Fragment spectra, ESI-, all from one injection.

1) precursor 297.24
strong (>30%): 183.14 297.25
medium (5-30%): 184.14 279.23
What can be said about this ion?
Likely the lipid FA 18:1;O (C18H34O3, [M-H]-). This scan alone may not settle the call. Confidence 0.79. tR 416 s.

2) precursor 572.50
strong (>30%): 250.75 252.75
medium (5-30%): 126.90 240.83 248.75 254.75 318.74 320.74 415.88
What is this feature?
Likely inorganic or metal-containing ion. This scan alone may not settle the call. Confidence 0.77. tR 371 s.

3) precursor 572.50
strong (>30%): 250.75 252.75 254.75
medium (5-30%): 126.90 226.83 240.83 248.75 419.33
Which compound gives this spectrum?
Likely inorganic or metal-containing ion. This scan alone may not settle the call. Confidence 0.78. tR 375 s.

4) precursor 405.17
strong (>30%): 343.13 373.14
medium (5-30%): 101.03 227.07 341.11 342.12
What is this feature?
Likely formula C20H26N2O7 ([M-H]-, ion C20H25N2O7-). This scan alone may not settle the call. Confidence 0.71. tR 363 s.

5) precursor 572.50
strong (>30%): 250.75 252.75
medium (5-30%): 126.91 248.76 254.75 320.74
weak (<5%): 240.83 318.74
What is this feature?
Likely inorganic or metal-containing ion. This scan alone may not settle the call. Confidence 0.78. tR 373 s.

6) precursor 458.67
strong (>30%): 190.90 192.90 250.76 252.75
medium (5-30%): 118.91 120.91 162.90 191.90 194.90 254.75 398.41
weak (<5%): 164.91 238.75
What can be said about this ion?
Likely inorganic or metal-containing ion. This scan alone may not settle the call. Confidence 0.78. tR 304 s.

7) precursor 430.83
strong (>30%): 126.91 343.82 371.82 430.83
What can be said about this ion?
Likely inorganic or metal-containing ion. This scan alone may not settle the call. Confidence 0.78. tR 301 s.

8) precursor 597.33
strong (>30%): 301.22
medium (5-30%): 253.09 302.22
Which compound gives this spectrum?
Best ion formula, uncertain: C31H49O11-. Another ion of the same compound would help confirm this. Confidence 0.86. tR 451 s.

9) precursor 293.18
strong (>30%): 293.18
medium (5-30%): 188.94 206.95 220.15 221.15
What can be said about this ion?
The ion is C14H29O4S-. This scan alone may not settle the call. tR 429 s.

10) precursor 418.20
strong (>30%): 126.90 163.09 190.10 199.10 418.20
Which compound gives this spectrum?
Likely formula C22H25N7O2 ([M-H]-, ion C22H24N7O2-). This scan alone may not settle the call. Confidence 0.71. tR 325 s.
Ranked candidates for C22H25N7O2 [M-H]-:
- Cn1cc(-c2[nH]c3cc(NC(=O)C(N)C4CCCCC4)cc4c3c2C=NNC4=O)cn1, p=28%
- not listed, p=72%

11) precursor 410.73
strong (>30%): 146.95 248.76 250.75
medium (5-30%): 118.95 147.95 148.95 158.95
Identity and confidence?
Likely inorganic or metal-containing ion. This scan alone may not settle the call. Confidence 0.78. tR 301 s.

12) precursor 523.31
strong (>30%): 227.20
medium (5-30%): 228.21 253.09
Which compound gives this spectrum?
Likely the lipid MGMG 14:0 (C23H44O9, [M+CH3COO]-). Another ion of the same compound would help confirm this. Confidence 0.76. tR 448 s.

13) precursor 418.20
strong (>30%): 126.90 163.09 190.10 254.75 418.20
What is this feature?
Likely formula C22H25N7O2 ([M-H]-, ion C22H24N7O2-). This scan alone may not settle the call. Confidence 0.71. tR 321 s.
Ranked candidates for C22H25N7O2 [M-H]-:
- Cn1cc(-c2[nH]c3cc(NC(=O)C(N)C4CCCCC4)cc4c3c2C=NNC4=O)cn1, p=28%
- not listed, p=72%

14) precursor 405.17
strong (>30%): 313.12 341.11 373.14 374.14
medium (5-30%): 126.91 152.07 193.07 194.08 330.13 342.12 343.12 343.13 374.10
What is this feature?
Best ion formula, uncertain: C20H25N2O7-. This scan alone may not settle the call. tR 361 s.

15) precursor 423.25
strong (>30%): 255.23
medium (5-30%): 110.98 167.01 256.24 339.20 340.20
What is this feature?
Likely formula C20H41O7P ([M-H]-, ion C20H40O7P-). This scan alone may not settle the call. Confidence 0.72. tR 444 s.
Ranked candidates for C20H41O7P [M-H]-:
- CCCCCCCCCCCCCCCC(=O)OCC(O)COP(=O)(O)OC, p=29%
- (2-methoxy-3-phosphonooxypropyl) hexadecanoate, CCCCCCCCCCCCCCCC(=O)OCC(COP(=O)(O)O)OC, p=6%
- not listed, p=65%

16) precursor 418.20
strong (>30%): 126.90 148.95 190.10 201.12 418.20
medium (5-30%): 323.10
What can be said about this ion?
Likely formula C22H25N7O2 ([M-H]-, ion C22H24N7O2-). This scan alone may not settle the call. Confidence 0.71. tR 320 s.
Ranked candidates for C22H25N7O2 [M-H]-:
- Cn1cc(-c2[nH]c3cc(NC(=O)C(N)C4CCCCC4)cc4c3c2C=NNC4=O)cn1, p=28%
- not listed, p=72%

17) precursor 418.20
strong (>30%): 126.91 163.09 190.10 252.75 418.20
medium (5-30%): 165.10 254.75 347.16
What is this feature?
The ion is C22H24N7O2-. This scan alone may not settle the call. tR 322 s.

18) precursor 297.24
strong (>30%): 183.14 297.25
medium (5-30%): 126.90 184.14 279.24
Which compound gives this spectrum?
Likely the lipid FA 18:1;O (C18H34O3, [M-H]-). This scan alone may not settle the call. Confidence 0.79. tR 420 s.

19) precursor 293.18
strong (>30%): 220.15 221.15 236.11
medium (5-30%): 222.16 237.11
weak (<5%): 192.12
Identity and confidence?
The ion is C17H25O4-. This scan alone may not settle the call. Confidence 0.97. tR 327 s.

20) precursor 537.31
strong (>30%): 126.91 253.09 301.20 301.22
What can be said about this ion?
Best ion formula, uncertain: C29H45O9-. This scan alone may not settle the call. Confidence 0.88. tR 450 s.

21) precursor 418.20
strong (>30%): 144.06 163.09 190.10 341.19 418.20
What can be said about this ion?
Best ion formula, uncertain: C22H24N7O2-. This scan alone may not settle the call. Confidence 0.83. tR 327 s.
Ranked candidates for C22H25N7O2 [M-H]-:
- Cn1cc(-c2[nH]c3cc(NC(=O)C(N)C4CCCCC4)cc4c3c2C=NNC4=O)cn1, p=24%
- Cc1n[nH]c(C)c1Cc1c(C(=O)N2CCC(c3ccnc4ccnn34)CC2)noc1C, p=3%
- not listed, p=73%

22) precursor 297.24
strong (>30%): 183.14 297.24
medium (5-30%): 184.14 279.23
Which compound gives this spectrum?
Likely the lipid FA 18:1;O (C18H34O3, [M-H]-). This scan alone may not settle the call. Confidence 0.79. tR 418 s.

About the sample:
Species: Asparagopsis taxiformis
Instrument: Bruker timsTOF
Sample metadata: time: Summer; sampling year: 2022; material: gametophyte thalli; site: Bat galim
Dataset: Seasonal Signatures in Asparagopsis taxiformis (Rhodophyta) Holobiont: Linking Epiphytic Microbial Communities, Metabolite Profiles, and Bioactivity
